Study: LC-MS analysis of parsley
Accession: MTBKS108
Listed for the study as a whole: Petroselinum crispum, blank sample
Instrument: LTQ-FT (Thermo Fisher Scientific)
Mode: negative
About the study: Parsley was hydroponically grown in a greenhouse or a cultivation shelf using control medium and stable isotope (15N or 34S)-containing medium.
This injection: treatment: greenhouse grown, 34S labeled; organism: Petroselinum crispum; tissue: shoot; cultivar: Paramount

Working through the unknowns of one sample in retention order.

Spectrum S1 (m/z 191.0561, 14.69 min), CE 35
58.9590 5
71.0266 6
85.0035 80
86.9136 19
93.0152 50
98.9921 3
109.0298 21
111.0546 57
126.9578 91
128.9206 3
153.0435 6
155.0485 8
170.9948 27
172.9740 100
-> Best ion formula, uncertain: C7H11O6-. A better scan would help confirm this. Some main peaks are unassigned, so the spectrum may be mixed. The spectrum may be mixed.

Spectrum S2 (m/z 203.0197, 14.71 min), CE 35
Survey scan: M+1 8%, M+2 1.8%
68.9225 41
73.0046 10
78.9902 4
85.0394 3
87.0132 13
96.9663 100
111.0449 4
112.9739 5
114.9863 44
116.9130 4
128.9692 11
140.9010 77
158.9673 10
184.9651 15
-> Reads as inorganic or metal-containing ion. Confidence 0.65.

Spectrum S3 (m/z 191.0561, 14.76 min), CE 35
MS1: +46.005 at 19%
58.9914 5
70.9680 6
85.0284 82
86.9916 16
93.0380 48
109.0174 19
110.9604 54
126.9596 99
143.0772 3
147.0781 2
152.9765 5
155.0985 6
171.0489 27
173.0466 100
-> Ion formula C7H11O6-; adduct and structure open. Some main peaks are unassigned, so the spectrum may be mixed.

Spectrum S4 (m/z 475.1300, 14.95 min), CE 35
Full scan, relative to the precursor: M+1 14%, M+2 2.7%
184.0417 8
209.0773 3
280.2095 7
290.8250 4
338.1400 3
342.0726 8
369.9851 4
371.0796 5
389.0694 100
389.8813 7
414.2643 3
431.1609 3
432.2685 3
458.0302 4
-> Ranked ion formulas (unconfirmed): C24H22F3N2O3S-, score 0.57. Under C24H22F3N2O3S-: main product ions: 371.0796 C23H10F3N2-, 342.0726 C22H10F2NO-.

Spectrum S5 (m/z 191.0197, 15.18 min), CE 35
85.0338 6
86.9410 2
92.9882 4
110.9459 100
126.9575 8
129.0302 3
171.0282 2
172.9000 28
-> Ion formula C6H7O7-; adduct and structure open. A better scan would help confirm this. Some main peaks are unassigned, so the spectrum may be mixed. The spectrum may be mixed.

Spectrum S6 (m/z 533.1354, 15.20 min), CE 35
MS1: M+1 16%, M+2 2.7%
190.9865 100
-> Ranked ion formulas (unconfirmed): C22H29O13S-, score 0.09.

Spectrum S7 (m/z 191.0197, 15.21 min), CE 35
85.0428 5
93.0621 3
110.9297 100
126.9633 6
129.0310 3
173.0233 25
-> Reads as inorganic or metal-containing ion. Confidence 0.80. The spectrum may be mixed.

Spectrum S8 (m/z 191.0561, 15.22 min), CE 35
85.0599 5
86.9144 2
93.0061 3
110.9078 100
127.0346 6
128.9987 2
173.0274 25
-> Best ion formula, uncertain: C7H11O6-. Some main peaks are unassigned, so the spectrum may be mixed. The spectrum may be mixed.

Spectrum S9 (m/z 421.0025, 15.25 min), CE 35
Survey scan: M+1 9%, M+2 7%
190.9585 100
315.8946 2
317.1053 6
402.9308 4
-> Reads as inorganic or metal-containing ion. Confidence 0.65.

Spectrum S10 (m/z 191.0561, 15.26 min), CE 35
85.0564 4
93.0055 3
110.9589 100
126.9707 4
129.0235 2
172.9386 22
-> Best ion formula, uncertain: C7H11O6-. Some main peaks are unassigned, so the spectrum may be mixed. The spectrum may be mixed.

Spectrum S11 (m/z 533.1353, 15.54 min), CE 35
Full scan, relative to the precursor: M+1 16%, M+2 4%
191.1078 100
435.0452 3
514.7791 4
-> Ranked ion formulas (unconfirmed): C18H29O18-, score 0.82.

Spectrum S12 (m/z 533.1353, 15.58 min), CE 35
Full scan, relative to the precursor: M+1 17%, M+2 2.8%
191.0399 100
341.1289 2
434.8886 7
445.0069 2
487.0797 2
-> Ranked ion formulas (unconfirmed): C22H31O11P2-, score 0.76. If right, neutral C22H32O11P2, [M-H]-.

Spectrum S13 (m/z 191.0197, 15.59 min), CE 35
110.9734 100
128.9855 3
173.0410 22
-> Ion formula C6H7O7-; adduct and structure open. A better scan would help confirm this. Some main peaks are unassigned, so the spectrum may be mixed. The spectrum may be mixed.

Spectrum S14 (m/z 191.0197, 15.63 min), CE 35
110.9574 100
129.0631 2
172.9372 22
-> Best ion formula, uncertain: C6H7O7-. Some main peaks are unassigned, so the spectrum may be mixed. The spectrum may be mixed.

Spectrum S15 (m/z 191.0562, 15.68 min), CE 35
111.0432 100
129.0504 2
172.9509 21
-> Best ion formula, uncertain: C7H11O6-. A better scan would help confirm this. Some main peaks are unassigned, so the spectrum may be mixed. The spectrum may be mixed.

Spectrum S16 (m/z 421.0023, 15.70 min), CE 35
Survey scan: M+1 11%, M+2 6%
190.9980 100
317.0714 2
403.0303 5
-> Reads as inorganic or metal-containing ion. A better scan would help confirm this. Confidence 0.78.

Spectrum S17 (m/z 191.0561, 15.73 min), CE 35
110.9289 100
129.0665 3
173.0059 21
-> Best ion formula, uncertain: C7H11O6-. Some main peaks are unassigned, so the spectrum may be mixed. The spectrum may be mixed.

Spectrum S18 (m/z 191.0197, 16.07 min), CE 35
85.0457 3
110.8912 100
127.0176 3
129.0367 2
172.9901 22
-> Best ion formula, uncertain: C6H7O7-. A better scan would help confirm this. Some main peaks are unassigned, so the spectrum may be mixed. The spectrum may be mixed.

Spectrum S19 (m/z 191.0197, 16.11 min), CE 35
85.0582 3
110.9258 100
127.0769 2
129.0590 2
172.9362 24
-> Best ion formula, uncertain: C6H7O7-. Some main peaks are unassigned, so the spectrum may be mixed. The spectrum may be mixed.

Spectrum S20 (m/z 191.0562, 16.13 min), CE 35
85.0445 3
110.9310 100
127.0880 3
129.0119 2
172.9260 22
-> Ion formula C7H11O6-; adduct and structure open. A better scan would help confirm this. Some main peaks are unassigned, so the spectrum may be mixed. The spectrum may be mixed.

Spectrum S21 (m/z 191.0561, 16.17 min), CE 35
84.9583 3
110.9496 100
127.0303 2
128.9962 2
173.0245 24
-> Best ion formula, uncertain: C7H11O6-. Some main peaks are unassigned, so the spectrum may be mixed. The spectrum may be mixed.

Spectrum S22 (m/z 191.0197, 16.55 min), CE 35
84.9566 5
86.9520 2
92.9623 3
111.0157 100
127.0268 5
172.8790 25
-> Best ion formula, uncertain: C6H7O7-. Some main peaks are unassigned, so the spectrum may be mixed. The spectrum may be mixed.

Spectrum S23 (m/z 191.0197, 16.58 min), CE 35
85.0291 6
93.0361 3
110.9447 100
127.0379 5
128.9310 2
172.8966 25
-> Ion formula C6H7O7-; adduct and structure open. A better scan would help confirm this. Some main peaks are unassigned, so the spectrum may be mixed. The spectrum may be mixed.

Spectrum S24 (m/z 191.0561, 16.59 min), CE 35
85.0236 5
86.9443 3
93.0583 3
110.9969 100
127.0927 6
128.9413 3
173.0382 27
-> Best ion formula, uncertain: C7H11O6-. Some main peaks are unassigned, so the spectrum may be mixed. The spectrum may be mixed.

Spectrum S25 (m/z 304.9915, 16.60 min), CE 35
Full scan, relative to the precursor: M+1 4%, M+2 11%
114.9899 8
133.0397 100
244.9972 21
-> Reads as inorganic or metal-containing ion. A better scan would help confirm this. Confidence 0.78.

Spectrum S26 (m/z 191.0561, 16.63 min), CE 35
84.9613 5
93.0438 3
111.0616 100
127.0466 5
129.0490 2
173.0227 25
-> Best ion formula, uncertain: C7H11O6-. Some main peaks are unassigned, so the spectrum may be mixed. The spectrum may be mixed.

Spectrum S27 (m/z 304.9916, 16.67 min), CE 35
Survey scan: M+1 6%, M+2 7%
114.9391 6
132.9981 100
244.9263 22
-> Reads as inorganic or metal-containing ion. A better scan would help confirm this. Confidence 0.78.

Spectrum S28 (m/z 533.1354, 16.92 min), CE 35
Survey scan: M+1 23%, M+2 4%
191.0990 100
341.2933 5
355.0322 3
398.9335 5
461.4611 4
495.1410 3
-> Ranked ion formulas (unconfirmed): C22H31O11P2-, score 0.59. If right, neutral C22H32O11P2, [M-H]-.

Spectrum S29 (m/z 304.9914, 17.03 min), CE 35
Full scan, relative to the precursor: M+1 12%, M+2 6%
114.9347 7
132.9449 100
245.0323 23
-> Reads as inorganic or metal-containing ion. Confidence 0.65.
